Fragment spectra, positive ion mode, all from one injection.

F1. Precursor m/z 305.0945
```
m/z 70.0653, intensity 20, label C4H8N+
m/z 82.0651, intensity 12, label C5H8N+
m/z 87.0263, intensity 8, label C4H7S+
m/z 91.0541, intensity 12, label C7H7+
m/z 103.0541, intensity 10, label C8H7+
m/z 106.0650, intensity 12, label C7H8N+
m/z 110.0598, intensity 19, label C6H8NO+
m/z 114.0372, intensity 12, label C5H8NS+
m/z 118.0412, intensity 11, label C8H6O+•
m/z 118.0649, intensity 25, label C8H8N+
m/z 121.0105, intensity 30, label C7H5S+
m/z 123.0261, intensity 10, label C7H7S+
m/z 128.0526, intensity 8, label C6H10NS+
m/z 128.0704, intensity 15, label C6H10NO2+
m/z 137.0708, intensity 24, label C7H9N2O+
m/z 141.0479, intensity 33, label C6H9N2S+
m/z 146.0598, intensity 100, label C9H8NO+
m/z 150.0370, intensity 8, label C8H8NS+
m/z 160.0425, intensity 54, label C6H10NO2S+
m/z 162.0370, intensity 32, label C9H8NS+
m/z 164.0526, intensity 10, label C9H10NS+
m/z 165.0659, intensity 15, label C8H9N2O2+
m/z 173.0708, intensity 11, label C10H9N2O+
m/z 185.0707, intensity 42, label C11H9N2O+
m/z 187.0533, intensity 34, label C7H11N2O2S+
m/z 190.0317, intensity 15, label C10H8NOS+
m/z 205.0428, intensity 10, label C10H9N2OS+
m/z 206.0506, intensity 30, label C10H10N2OS+•
m/z 214.0679, intensity 11, label C13H12NS+ (loss of C2H5NO3)
m/z 216.0840, intensity 10, label C13H14NS+ (loss of C2H3NO3)
m/z 231.0756, intensity 9, label C12H11N2O3+ (loss of C3H6S)
m/z 231.0952, intensity 16, label C13H15N2S+ (loss of C2H2O3)
m/z 242.0631, intensity 16, label C14H12NOS+ (loss of CH5NO2)
m/z 259.0894, intensity 99, label C14H15N2OS+ (loss of CH2O2)
m/z 288.0673, intensity 8
m/z 305.0946, intensity 83, label precursor
```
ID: Ion C15H17N2O3S+, likely [M+H]+ of C15H16N2O3S; structure open. Observed at 130 s.
Candidates, with the chance of each: 0.15 CC1(C)SC2C(N=Cc3ccccc3)C(=O)N2C1C(=O)O as [M+H]+ (in silico); 0.07 CC1(C)SC2N(C(=O)C2(N)C(O)c2ccccc2)C1C(=O)O as [M+H-H2O]+; 0.78 other

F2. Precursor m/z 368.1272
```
m/z 69.0450, intensity 5, label C3H5N2+
m/z 87.0263, intensity 5, label C4H7S+
m/z 91.0542, intensity 10, label C7H7+
m/z 106.0651, intensity 100, label C7H8N+
m/z 114.0371, intensity 5, label C5H8NS+
m/z 128.0527, intensity 22, label C6H10NS+
m/z 134.0597, intensity 14, label C8H8NO+
m/z 147.0913, intensity 23, label C9H11N2+
m/z 151.0869, intensity 14, label C8H11N2O+
m/z 160.0425, intensity 49, label C6H10NO2S+
m/z 174.0583, intensity 47, label C7H12NO2S+
m/z 175.0863, intensity 36, label C10H11N2O+
m/z 189.0691, intensity 30
m/z 191.0844, intensity 9, label C7H15N2O2S+
m/z 216.0845, intensity 10, label C13H14NS+
m/z 227.1175, intensity 5, label C14H15N2O+
m/z 261.1051, intensity 10, label C14H17N2OS+
m/z 279.1156, intensity 15, label C14H19N2O2S+ (loss of C2H3NO3)
m/z 307.1101, intensity 30, label C15H19N2O3S+ (loss of CH3NO2)
m/z 324.1373, intensity 26, label C15H22N3O3S+ (loss of CO2)
```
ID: [M+H]+ of C16H21N3O5S; a weak lead is CC1(C)SC(C(NC(=O)C(N)c2ccccc2)C(=O)O)NC1C(=O)O or something close to it. Likely class: Carboxylic acids and derivatives. Observed at 57 s.
Candidates for C16H21N3O5S [M+H]+, with the chance of each: 0.48 CC1(C)SC(C(NC(=O)C(N)c2ccccc2)C(=O)O)NC1C(=O)O; 0.52 other

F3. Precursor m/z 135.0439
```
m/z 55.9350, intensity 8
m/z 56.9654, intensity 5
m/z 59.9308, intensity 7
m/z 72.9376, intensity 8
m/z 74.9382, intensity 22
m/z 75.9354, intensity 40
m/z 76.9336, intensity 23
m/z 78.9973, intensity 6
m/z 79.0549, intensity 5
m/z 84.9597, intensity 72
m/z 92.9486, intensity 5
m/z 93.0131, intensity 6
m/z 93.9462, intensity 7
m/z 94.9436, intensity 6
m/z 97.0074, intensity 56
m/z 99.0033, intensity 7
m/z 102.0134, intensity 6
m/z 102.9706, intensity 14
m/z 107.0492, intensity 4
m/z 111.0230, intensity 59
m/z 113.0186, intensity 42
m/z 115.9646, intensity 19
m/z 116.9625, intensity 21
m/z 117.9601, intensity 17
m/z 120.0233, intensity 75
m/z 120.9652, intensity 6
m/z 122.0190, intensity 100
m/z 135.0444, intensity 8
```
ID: Tentative composition C8H7O2+. This spectrum alone may not be enough to confirm it. Much of the strong signal is not assigned to this ion. Observed at 16 s.

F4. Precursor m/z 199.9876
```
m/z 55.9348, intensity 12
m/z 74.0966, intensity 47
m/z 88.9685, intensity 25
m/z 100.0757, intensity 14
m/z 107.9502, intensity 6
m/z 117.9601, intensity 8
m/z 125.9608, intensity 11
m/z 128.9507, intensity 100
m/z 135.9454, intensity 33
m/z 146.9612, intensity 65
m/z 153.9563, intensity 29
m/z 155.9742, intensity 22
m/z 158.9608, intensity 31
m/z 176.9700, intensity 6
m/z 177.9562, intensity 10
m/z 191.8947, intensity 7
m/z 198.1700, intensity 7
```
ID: Reads as inorganic or metal-containing ion. Observed at 66 s.

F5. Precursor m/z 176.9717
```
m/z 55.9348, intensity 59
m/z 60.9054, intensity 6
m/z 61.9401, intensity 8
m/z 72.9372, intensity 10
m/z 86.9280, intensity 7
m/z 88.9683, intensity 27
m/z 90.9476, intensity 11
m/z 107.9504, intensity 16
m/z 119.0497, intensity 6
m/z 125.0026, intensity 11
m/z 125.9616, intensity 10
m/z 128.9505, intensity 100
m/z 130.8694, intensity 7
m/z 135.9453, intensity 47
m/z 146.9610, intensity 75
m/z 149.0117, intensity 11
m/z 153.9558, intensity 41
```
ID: Reads as inorganic or metal-containing ion. Observed at 94 s.

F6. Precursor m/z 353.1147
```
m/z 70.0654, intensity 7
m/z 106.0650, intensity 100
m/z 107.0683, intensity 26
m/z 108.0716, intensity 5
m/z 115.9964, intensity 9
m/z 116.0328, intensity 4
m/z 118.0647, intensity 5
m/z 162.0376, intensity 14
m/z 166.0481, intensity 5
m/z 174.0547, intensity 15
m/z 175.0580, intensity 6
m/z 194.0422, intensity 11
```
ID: Unknown. Observed at 132 s.

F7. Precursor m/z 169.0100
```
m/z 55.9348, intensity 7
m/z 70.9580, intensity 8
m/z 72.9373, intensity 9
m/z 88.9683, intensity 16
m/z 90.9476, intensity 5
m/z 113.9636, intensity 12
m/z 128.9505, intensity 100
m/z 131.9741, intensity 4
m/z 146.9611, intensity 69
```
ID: Reads as inorganic or metal-containing ion. Observed at 18 s.

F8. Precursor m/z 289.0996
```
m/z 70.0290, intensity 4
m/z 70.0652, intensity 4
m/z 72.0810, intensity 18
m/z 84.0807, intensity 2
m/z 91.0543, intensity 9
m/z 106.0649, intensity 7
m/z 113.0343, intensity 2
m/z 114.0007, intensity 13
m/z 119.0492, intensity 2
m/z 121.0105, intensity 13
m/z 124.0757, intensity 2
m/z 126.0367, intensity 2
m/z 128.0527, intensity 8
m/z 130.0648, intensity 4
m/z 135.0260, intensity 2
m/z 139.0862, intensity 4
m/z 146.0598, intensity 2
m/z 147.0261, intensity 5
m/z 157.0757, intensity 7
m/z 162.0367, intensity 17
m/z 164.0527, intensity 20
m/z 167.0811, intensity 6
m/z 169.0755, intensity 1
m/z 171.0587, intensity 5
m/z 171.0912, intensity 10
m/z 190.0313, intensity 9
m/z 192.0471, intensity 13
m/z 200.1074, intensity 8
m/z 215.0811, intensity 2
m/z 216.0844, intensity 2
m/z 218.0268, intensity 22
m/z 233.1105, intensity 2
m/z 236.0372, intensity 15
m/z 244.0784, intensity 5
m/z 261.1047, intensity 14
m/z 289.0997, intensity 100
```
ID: Precursor loses CO to 261.1047, CH3NO to 244.0784. Tentative formulas, best first: C15H17N2O2S+ 0.21. Observed at 132 s.

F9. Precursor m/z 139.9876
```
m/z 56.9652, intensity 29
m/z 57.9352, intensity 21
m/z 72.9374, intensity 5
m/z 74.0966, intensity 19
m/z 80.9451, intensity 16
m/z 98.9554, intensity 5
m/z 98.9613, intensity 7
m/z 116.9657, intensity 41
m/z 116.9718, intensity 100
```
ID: Reads as inorganic or metal-containing ion. Observed at 129 s.

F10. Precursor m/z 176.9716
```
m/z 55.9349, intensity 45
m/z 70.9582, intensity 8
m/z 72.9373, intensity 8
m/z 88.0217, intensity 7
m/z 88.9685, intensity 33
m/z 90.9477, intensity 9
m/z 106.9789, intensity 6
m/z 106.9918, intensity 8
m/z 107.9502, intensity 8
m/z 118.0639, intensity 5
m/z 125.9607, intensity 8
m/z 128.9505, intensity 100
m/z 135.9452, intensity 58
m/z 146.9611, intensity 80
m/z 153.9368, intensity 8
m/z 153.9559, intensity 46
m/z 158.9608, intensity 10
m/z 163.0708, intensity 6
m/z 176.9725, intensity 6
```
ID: Reads as inorganic or metal-containing ion. Observed at 34 s.

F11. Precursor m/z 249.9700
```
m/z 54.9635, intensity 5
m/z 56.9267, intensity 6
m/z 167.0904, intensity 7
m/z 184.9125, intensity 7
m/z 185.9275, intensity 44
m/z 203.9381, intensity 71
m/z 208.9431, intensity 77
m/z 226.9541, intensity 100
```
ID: Reads as inorganic or metal-containing ion. Observed at 101 s.

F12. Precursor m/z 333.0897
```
m/z 70.0289, intensity 5, label C3H4NO+
m/z 70.0653, intensity 57, label C4H8N+
m/z 74.0060, intensity 12, label C2H4NS+
m/z 91.0541, intensity 20, label C7H7+
m/z 96.0443, intensity 7, label C5H6NO+
m/z 114.0006, intensity 97, label C4H4NOS+
m/z 114.0370, intensity 9, label C5H8NS+
m/z 116.0704, intensity 9, label C5H10NO2+
m/z 118.0648, intensity 13, label C8H8N+
m/z 119.0490, intensity 8, label C8H7O+
m/z 121.0104, intensity 36, label C7H5S+
m/z 122.0598, intensity 6, label C7H8NO+
m/z 130.0648, intensity 7, label C9H8N+
m/z 135.0260, intensity 6, label C8H7S+
m/z 137.0708, intensity 12, label C7H9N2O+
m/z 139.0863, intensity 5, label C7H11N2O+
m/z 146.0598, intensity 11, label C9H8NO+
m/z 147.0260, intensity 14, label C9H7S+
m/z 160.0424, intensity 11, label C6H10NO2S+
m/z 162.0369, intensity 29, label C9H8NS+
m/z 164.0526, intensity 54, label C9H10NS+
m/z 165.0662, intensity 24, label C8H9N2O2+
m/z 169.0428, intensity 6, label C7H9N2OS+
m/z 174.0545, intensity 17, label C10H8NO2+
m/z 190.0318, intensity 26, label C10H8NOS+
m/z 192.0474, intensity 100, label C10H10NOS+
m/z 193.0606, intensity 7, label C9H9N2O3+
m/z 197.0378, intensity 8, label C8H9N2O2S+
m/z 211.0711, intensity 12, label C9H11N2O4+
m/z 215.0483, intensity 13, label C8H11N2O3S+
m/z 218.0268, intensity 56, label C11H8NO2S+
m/z 236.0371, intensity 17, label C11H10NO3S+ (loss of C5H7NO)
m/z 259.0895, intensity 12, label C14H15N2OS+ (loss of C2H2O3)
m/z 287.0829, intensity 12
m/z 305.0951, intensity 6, label C15H17N2O3S+ (loss of CO)
m/z 333.0895, intensity 29, label precursor
```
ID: Ion C16H17N2O4S+, likely [M+H]+ of C16H16N2O4S; structure open. Observed at 130 s.
Candidates for C16H18N2O5S [M+H-H2O]+, with the chance of each: 0.11 CC1(C)SC2C(NC(=O)C(O)c3ccccc3)C(=O)N2C1C(=O)O; 0.89 other

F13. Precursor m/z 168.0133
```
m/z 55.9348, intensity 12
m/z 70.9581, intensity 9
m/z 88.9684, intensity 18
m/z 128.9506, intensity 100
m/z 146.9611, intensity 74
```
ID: Reads as inorganic or metal-containing ion. Observed at 26 s.

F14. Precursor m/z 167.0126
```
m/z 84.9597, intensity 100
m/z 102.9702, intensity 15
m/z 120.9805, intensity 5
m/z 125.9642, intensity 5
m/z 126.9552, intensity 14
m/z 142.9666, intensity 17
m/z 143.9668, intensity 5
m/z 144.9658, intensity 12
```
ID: Reads as inorganic or metal-containing ion. Observed at 80 s.

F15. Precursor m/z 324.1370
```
m/z 69.0449, intensity 6, label C3H5N2+
m/z 100.0393, intensity 9, label C4H6NO2+
m/z 106.0650, intensity 100, label C7H8N+
m/z 118.0646, intensity 5, label C8H8N+
m/z 128.0527, intensity 22, label C6H10NS+
m/z 130.0675, intensity 7
m/z 134.0598, intensity 7, label C8H8NO+
m/z 135.9618, intensity 5
m/z 147.0913, intensity 33, label C9H11N2+
m/z 151.0861, intensity 24, label C8H11N2O+
m/z 160.0424, intensity 46, label C6H10NO2S+
m/z 174.0580, intensity 44, label C7H12NO2S+
m/z 175.0862, intensity 46, label C10H11N2O+
m/z 189.0688, intensity 37, label C7H13N2O2S+
m/z 191.0837, intensity 10
m/z 261.1051, intensity 7, label C14H17N2OS+ (loss of CH5NO2)
m/z 262.0899, intensity 9, label C14H16NO2S+ (loss of CH6N2O)
m/z 279.1153, intensity 28, label C14H19N2O2S+ (loss of CH3NO)
m/z 298.2853, intensity 6
m/z 307.1096, intensity 48
m/z 324.1370, intensity 52, label precursor
```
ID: [M+H]+ of C15H21N3O3S; a weak lead is CC1(C)SC(CNC(=O)C(N)c2ccccc2)NC1C(=O)O or something close to it. Likely class: Carboxylic acids and derivatives. Observed at 91 s.
Candidates for C15H21N3O3S [M+H]+, with the chance of each: 0.41 CC1(C)SC(CNC(=O)C(N)c2ccccc2)NC1C(=O)O; 0.59 other

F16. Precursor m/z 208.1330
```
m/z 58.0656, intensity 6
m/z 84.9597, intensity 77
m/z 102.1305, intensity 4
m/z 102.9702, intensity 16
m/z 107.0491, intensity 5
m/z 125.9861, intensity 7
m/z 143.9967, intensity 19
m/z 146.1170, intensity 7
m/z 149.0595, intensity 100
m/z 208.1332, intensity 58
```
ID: Composition C12H18NO2+; not identified further. Observed at 16 s.

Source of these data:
Source given for the study: Mus musculus
Acquired on: Q Exactive
Study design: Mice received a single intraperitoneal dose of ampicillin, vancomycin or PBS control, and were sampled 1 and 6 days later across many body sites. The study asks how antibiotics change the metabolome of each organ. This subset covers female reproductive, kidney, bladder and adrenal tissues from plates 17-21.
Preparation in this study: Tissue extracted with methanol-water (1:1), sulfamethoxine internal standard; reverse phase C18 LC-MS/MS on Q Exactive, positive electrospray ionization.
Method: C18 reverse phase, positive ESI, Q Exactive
Project: ABX 3D Mouse Plates 17-21
